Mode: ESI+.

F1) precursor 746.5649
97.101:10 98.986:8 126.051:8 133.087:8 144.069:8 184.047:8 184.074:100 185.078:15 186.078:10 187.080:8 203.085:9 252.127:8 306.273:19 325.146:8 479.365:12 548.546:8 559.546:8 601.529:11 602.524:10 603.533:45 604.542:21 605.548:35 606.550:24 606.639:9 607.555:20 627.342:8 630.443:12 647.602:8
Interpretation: Tentative composition C41H81NO8P+. (p = 0.75). Retention time: 488 s.
Fragment ions: m/z 97.101 C7H13+ | m/z 184.074 C5H15NO4P+ | m/z 559.546 C38H71O2+ | m/z 601.529 C36H74O4P+ | m/z 602.524 C35H73NO4P+ | m/z 603.533 C39H71O4+ | m/z 604.542 C35H75NO4P+ | m/z 605.548 C39H73O4+

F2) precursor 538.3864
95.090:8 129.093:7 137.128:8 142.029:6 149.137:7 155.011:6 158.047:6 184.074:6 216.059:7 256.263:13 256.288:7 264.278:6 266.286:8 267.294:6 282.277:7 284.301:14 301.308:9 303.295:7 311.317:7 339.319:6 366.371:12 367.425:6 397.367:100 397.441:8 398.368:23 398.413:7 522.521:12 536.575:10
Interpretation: Tentative composition C27H57NO7P+. (p = 0.84). Retention time: 531 s.
Fragment ions: m/z 155.011 C3H8O5P+ | m/z 184.074 C5H15NO4P+ | m/z 256.263 C16H34NO+ | m/z 266.286 C18H36N+ | m/z 282.277 C18H36NO+ | m/z 301.308 C19H41O2+ | m/z 366.371 C24H48NO+ | m/z 397.367 C25H49O3+

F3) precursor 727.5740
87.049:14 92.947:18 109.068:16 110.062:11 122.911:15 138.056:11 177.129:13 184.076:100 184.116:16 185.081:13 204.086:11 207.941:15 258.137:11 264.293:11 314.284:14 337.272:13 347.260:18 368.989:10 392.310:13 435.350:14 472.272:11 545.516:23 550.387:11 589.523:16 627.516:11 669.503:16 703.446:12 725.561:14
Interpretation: Tentative composition C41H80N2O6P+. (p = 0.67). Retention time: 535 s.
Fragment ions: m/z 138.056 C7H8NO2+ | m/z 177.129 C12H17O+ | m/z 184.076 C12H10NO+ | m/z 314.284 C22H36N+ | m/z 627.516 C37H72O5P+

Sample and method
Organism listed for the study: Homo sapiens
Acquired on: maXis
Preparation in this study: Isolates cultured in artificial sputum medium in multiwell plates, extracted and analysed by LC-MS/MS on a maXis qTOF.
Material: culture
Medium: artificial sputum medium
Study: CF Strains ASM Media
